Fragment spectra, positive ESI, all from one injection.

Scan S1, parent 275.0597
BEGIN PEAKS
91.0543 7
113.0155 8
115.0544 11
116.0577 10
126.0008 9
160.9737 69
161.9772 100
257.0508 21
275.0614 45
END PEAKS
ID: Likely inorganic or metal-containing ion. Confidence 0.80. Eluted at 1.3 min. Collision energy 53.

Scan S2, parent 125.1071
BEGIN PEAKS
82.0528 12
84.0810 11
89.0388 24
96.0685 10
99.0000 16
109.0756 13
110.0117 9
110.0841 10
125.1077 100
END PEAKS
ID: Composition C7H13N2+; not identified further. Confidence 0.95. The spectrum may be mixed. Eluted at 4.9 min. Collision energy 53.

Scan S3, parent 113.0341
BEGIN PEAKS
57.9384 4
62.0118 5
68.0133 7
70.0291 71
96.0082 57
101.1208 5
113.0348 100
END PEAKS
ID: [M+H]+ of C4H4N2O2; probably Uracil, O=c1cc[nH]c(=O)[nH]1 or a near isomer. Class: Diazines. Confidence 0.79. Eluted at 2.0 min. Collision energy 53.
Structure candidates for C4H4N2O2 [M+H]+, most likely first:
Uracil, O=c1cc[nH]c(=O)[nH]1, p=40%
none of these, p=60%

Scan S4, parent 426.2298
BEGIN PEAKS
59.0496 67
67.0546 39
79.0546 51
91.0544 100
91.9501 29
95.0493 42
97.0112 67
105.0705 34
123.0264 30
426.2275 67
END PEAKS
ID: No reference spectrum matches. Formula candidates: C22H36NO5S+, score 0.77. Assuming C22H36NO5S+: fragment formulas: 91.0544 C7H7+, 59.0496 C3H7O+. Eluted at 1.1 min. Collision energy 53.

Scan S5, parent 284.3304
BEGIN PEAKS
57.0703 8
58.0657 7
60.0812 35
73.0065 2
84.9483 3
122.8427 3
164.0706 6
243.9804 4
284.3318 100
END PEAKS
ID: [M]+ of C19H42N; probably cetrimonium, CCCCCCCCCCCCCCCC[N+](C)(C)C or a near isomer. Class: Organonitrogen compounds. Confidence 0.86. Eluted at 3.5 min. Collision energy 53.
Structure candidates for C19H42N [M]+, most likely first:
cetrimonium, CCCCCCCCCCCCCCCC[N+](C)(C)C, p=86%
none of these, p=14%

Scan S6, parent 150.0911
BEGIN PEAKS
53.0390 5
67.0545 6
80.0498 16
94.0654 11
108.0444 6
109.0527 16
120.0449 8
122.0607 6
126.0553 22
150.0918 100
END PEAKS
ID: Composition C9H12NO+; not identified further. Confidence 0.97. Eluted at 6.2 min. Collision energy 53.

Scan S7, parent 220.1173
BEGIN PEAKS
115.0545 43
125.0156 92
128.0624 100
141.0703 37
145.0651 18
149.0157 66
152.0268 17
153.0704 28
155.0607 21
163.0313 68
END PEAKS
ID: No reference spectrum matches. No confident formula. The spectrum may be mixed. Eluted at 1.3 min. Collision energy 53.

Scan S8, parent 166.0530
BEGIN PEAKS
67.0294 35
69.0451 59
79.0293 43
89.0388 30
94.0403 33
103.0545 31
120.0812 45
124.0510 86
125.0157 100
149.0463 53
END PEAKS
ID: Composition C5H12NO3S+; not identified further. Another ion of the same compound would help confirm this. The spectrum may be mixed. Eluted at 6.7 min. Collision energy 53.

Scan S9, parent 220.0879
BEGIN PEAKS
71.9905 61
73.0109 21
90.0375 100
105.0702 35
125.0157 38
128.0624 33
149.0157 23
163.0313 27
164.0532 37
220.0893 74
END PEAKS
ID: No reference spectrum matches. No confident formula. Eluted at 4.0 min. Collision energy 53.

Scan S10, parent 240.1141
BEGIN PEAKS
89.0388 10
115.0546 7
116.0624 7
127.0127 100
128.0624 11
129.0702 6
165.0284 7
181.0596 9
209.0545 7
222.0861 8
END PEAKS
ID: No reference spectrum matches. No confident formula. The spectrum may be mixed. Eluted at 4.3 min. Collision energy 53.

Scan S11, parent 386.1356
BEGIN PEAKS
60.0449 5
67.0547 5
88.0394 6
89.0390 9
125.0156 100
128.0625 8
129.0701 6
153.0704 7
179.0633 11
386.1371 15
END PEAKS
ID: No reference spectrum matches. Formula candidates: C17H25NO7P+, score 0.29; C18H25ClNO6+, score 0.21. Eluted at 1.1 min. Collision energy 53.

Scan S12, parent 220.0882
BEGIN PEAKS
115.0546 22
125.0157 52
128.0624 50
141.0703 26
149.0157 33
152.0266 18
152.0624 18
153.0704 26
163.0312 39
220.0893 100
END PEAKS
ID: Likely Ketamine, CNC1(c2ccccc2Cl)CCCCC1=O (C13H16ClNO, [M+H-H2O]+). Class: Benzene and substituted derivatives. Confidence 0.73. Eluted at 3.6 min. Collision energy 53.
Structure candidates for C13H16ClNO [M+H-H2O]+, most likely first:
Ketamine, CNC1(c2ccccc2Cl)CCCCC1=O, p=73%
1-(2-chlorophenyl)-2-methyliminocyclohexan-1-ol, CN=C1CCCCC1(O)c1ccccc1Cl, p=4%
none of these, p=23%

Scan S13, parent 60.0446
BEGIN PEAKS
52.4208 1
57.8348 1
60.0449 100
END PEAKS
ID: Composition C2H6NO+; not identified further. Possibly formed in the source. Eluted at 5.5 min. Collision energy 53.

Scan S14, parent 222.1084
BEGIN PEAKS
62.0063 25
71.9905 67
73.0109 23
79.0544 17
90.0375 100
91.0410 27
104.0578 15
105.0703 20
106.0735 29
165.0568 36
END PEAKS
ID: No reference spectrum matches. No confident formula. The spectrum may be mixed. Eluted at 3.7 min. Collision energy 53.

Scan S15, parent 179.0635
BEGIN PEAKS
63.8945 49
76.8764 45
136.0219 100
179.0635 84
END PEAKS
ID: Best ion formula, uncertain: C9H11N2S+. Confidence 0.69. Eluted at 0.4 min. Collision energy 53.

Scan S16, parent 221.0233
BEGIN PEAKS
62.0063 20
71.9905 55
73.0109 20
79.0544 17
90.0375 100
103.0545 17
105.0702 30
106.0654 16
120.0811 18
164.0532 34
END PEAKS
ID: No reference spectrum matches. No confident formula. The spectrum may be mixed. Eluted at 3.9 min. Collision energy 53.

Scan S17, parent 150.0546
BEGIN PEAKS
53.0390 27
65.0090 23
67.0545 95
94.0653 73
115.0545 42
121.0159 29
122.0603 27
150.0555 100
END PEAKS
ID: Fragment formulas: 94.0653 C6H8N+, 67.0545 C5H7+, 53.0390 C4H5+. Likely Pyridoxal, Cc1ncc(CO)c(C=O)c1O (C8H9NO3, [M+H-H2O]+). Class: Pyridines and derivatives. Confidence 0.72. Eluted at 3.5 min. Collision energy 53.
Structure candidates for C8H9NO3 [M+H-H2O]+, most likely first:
Pyridoxal, Cc1ncc(CO)c(C=O)c1O, p=72%
none of these, p=28%

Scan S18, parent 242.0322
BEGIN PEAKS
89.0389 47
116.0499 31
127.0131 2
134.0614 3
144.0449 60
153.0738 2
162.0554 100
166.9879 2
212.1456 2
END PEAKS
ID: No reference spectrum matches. No confident formula. The spectrum may be mixed. Eluted at 5.6 min. Collision energy 53.

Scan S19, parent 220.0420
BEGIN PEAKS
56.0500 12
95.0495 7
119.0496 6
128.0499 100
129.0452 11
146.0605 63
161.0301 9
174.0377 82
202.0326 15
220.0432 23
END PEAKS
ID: Main product ions: 202.0326 C11H8NOS+, 174.0377 C10H8NS+, 146.0605 C9H8NO+, 128.0499 C9H6N+, 95.0495 C6H7O+, 56.0500 C3H6N+. Tentatively 2-quinolin-2-ylsulfanylacetic acid, O=C(O)CSc1ccc2ccccc2n1 (C11H9NO2S, [M+H]+). Confidence 0.54. Eluted at 1.2 min. Collision energy 53.
Structure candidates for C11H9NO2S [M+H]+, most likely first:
2-quinolin-2-ylsulfanylacetic acid, O=C(O)CSc1ccc2ccccc2n1, p=54%
none of these, p=46%

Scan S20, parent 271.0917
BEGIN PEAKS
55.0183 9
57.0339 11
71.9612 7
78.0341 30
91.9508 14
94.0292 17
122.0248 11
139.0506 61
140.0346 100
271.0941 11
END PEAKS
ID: Ion C11H15N2O6+, likely [M+H]+ of C11H14N2O6; structure open. Confidence 0.81. Eluted at 6.0 min. Collision energy 53.
Structure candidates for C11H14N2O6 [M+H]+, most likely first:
1 Beta-ribofuranosylpyridin-4-one 3-carboxamide, NC(=O)c1cn(C2OC(CO)C(O)C2O)ccc1=O, p=13%
NC(=O)c1cccn(C2OC(CO)C(O)C2O)c1=O, p=6%
none of these, p=81%

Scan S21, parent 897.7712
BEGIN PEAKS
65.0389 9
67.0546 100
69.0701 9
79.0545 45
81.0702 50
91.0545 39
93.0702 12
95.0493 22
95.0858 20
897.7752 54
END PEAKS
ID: Best ion formula, uncertain: C57H102NO6+. Eluted at 0.8 min. Collision energy 53.

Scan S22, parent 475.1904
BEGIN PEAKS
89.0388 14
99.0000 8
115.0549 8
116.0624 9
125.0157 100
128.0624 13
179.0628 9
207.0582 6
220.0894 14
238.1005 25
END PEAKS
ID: Likely Ketamine, CNC1(c2ccccc2Cl)CCCCC1=O (C13H16ClNO, [2M+H]+). Class: Benzene and substituted derivatives. Another ion of the same compound would help confirm this. Confidence 0.80. Eluted at 4.2 min. Collision energy 53.

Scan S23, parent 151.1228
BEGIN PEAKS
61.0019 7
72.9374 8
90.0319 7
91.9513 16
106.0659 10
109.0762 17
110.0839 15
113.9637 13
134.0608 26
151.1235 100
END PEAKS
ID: Composition C9H15N2+; not identified further. This scan alone may not settle the call. The spectrum may be mixed. Eluted at 4.7 min. Collision energy 53.

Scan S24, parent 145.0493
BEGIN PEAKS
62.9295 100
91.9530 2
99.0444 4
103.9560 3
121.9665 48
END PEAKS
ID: Best ion formula, uncertain: C6H9O4+. Some main peaks are unassigned, so the spectrum may be mixed. The spectrum may be mixed. Eluted at 5.6 min. Collision energy 53.

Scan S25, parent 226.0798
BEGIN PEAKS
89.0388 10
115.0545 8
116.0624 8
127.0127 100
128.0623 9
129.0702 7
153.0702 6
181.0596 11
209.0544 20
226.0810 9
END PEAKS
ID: Composition C12H15ClNO+; not identified further. The selected precursor is its M+2 isotope peak. Eluted at 2.0 min. Collision energy 53.

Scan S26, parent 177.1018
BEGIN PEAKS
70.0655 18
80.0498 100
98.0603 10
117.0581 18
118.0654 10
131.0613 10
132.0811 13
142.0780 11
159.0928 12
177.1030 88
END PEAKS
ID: Tentatively N-Formylnornicotine, O=CN1CCCC1c1cccnc1 (C10H12N2O, [M+H]+). Class: Pyridines and derivatives. Confidence 0.55. Eluted at 1.2 min. Collision energy 53.
Structure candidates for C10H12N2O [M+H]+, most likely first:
N-Formylnornicotine, O=CN1CCCC1c1cccnc1, p=55%
none of these, p=45%

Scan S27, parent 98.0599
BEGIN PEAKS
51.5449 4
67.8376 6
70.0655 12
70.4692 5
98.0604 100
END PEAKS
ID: Composition C5H8NO+; not identified further. This scan alone may not settle the call. Eluted at 4.5 min. Collision energy 53.

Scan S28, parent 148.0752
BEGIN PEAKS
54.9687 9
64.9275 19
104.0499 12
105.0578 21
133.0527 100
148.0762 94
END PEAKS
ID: Ion C9H10NO+, likely [M+H]+ of C9H9NO; structure open. Confidence 0.87. Eluted at 3.0 min. Collision energy 53.

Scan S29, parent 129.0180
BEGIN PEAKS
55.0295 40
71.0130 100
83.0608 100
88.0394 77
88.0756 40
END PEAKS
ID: Best ion formula, uncertain: C5H5O4+. Some main peaks are unassigned, so the spectrum may be mixed. Eluted at 5.1 min. Collision energy 53.

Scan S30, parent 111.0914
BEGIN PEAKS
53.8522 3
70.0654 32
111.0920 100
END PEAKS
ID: Composition C6H11N2+; not identified further. This scan alone may not settle the call. Confidence 0.97. Eluted at 5.7 min. Collision energy 53.

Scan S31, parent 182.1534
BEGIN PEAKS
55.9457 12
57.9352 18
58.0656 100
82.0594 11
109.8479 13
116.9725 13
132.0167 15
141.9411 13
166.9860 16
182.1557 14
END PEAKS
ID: Best ion formula, uncertain: C11H20NO+. Eluted at 6.0 min. Collision energy 53.

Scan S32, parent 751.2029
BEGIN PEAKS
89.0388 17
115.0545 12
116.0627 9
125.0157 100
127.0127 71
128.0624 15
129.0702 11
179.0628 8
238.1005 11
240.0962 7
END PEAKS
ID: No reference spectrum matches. No confident formula. Eluted at 3.0 min. Collision energy 53.

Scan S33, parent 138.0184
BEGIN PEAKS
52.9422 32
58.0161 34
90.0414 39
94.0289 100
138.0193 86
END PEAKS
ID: Best ion formula, uncertain: C6H4NO3+. Eluted at 2.6 min. Collision energy 53.

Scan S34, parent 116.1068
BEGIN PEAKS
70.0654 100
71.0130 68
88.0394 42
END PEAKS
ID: Composition C6H14NO+; not identified further. The spectrum may be mixed. Eluted at 0.4 min. Collision energy 53.

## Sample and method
Sample origin: Rattus norvegicus
MS platform: Thermo Q Exactive Orbitrap
Preparation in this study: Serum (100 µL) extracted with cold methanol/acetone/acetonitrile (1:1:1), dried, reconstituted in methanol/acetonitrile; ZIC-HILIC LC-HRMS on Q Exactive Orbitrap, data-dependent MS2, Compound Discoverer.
Health: control (group housed)
Dose: 15 mg/kg/day
Time: 3 weeks treatment
Treatment: fluoxetine
Material: serum
Data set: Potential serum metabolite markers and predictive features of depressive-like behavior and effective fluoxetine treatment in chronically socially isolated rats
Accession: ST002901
